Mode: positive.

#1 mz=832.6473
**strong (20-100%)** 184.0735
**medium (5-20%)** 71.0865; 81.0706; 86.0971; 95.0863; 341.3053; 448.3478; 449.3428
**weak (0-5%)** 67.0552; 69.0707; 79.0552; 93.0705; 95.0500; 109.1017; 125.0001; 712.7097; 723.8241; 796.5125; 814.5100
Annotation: Small ions: 95.0863 C7H11+, 86.0971 C5H12N+, 81.0706 C6H9+, 71.0865 C5H11+. Eluted at 14.2 min.

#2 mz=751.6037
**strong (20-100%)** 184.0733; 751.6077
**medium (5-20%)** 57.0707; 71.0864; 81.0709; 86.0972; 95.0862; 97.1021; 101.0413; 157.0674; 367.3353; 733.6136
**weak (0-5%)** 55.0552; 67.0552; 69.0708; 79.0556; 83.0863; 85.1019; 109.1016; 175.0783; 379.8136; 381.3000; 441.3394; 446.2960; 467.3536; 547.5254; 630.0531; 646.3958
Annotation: Small ions: 109.1016 C8H13+, 97.1021 C7H13+, 95.0862 C7H11+, 86.0972 C5H12N+, 85.1019 C6H13+, 83.0863 C6H11+, 81.0709 C6H9+, 71.0864 C5H11+, 69.0708 C5H9+, 67.0552 C5H7+, 57.0707 C4H9+. Eluted at 14.2 min.

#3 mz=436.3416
**strong (20-100%)** 71.0863 [C5H11+]; 149.0234 [C8H5O3+]; 391.2845 [C24H39O4+ loss of C2H7N]
**medium (5-20%)** 57.0708 [C4H9+]; 113.1328 [C8H17+]; 167.0338 [C8H7O4+]; 279.1591 [C16H23O4+ loss of C10H23N]; 436.3417 [C26H46NO4+ precursor]
Annotation: Tentative composition C26H46NO4+. Eluted at 14.2 min.
Possible structures for C26H42O4 [M+NH4]+ (probability): Diisononyl phthalate, CC(C)CCCCCCOC(=O)c1ccccc1C(=O)OCCCCCCC(C)C: 0.36 | other: 0.64

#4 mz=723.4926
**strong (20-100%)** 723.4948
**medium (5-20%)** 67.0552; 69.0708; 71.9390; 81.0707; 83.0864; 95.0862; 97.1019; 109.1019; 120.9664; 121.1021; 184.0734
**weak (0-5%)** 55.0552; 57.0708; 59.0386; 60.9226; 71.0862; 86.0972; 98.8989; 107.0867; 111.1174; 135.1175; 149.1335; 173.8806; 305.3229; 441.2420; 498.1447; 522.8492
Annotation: Small ions: 149.1335 C11H17+, 135.1175 C10H15+, 121.1021 C9H13+, 111.1174 C8H15+, 109.1019 C8H13+, 97.1019 C7H13+, 95.0862 C7H11+, 86.0972 C5H12N+, 83.0864 C6H11+, 81.0707 C6H9+, 71.0862 C5H11+, 69.0708 C5H9+. Eluted at 14.2 min.

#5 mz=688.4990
**strong (20-100%)** 97.1017 [C7H13+]; 125.0963 [C8H13O+]; 189.1122 [C9H17O4+]; 227.1278 [C12H19O4+]; 397.2221; 415.2327 [C21H35O8+]; 483.3678; 653.4630 [C37H65O9+ loss of H2O + NH3]; 671.4731 [C37H67O10+ loss of NH3]
**medium (5-20%)** 55.0551 [C4H7+]; 57.0707 [C4H9+]; 67.0549 [C5H7+]; 71.0864 [C5H11+]; 81.0706 [C6H9+]; 83.0861 [C6H11+]; 95.0861 [C7H11+]; 107.0858 [C8H11+]; 109.1017 [C8H13+]; 135.0806 [C9H11O+]; 143.1069 [C8H15O2+]; 153.0911 [C9H13O2+]; 171.1014 [C9H15O3+]; 184.0736; 245.1384 [C12H21O5+]; 688.5071 [C37H70NO10+ precursor]
**weak (0-5%)** 69.0708 [C5H9+]; 79.0550 [C6H7+]; 85.1019 [C6H13+]
Annotation: Tentative composition C37H70NO10+. Eluted at 14.2 min.

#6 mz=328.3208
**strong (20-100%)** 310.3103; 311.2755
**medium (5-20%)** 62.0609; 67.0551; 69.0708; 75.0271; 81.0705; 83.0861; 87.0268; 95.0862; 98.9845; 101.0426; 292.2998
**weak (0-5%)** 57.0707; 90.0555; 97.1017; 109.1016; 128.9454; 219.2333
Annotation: Ion formula C20H42NO2+; adduct and structure open. Eluted at 14.2 min.

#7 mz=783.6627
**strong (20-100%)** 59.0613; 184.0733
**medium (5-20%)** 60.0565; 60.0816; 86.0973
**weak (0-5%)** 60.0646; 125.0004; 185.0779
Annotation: Small ions: 86.0973 C5H12N+, 60.0816 C3H10N+, 59.0613 C2H7N2+. Eluted at 14.2 min.

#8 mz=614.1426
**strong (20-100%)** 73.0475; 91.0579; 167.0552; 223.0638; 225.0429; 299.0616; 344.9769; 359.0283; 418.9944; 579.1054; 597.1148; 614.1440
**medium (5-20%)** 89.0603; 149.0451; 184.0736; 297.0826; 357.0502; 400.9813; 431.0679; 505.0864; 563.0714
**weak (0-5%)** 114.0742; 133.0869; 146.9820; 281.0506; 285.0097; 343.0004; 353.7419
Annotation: Small ions: 149.0451 C5H9O5+, 89.0603 C4H9O2+. Eluted at 14.2 min.

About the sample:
Organism or sample type: Mus musculus
Mass spectrometer: Q Exactive
Extract: chloroform lipid extract, 3x diluted
Material: whole brain
Method: reverse phase LC, Q Exactive, positive mode
Genotype: wild type
Dataset: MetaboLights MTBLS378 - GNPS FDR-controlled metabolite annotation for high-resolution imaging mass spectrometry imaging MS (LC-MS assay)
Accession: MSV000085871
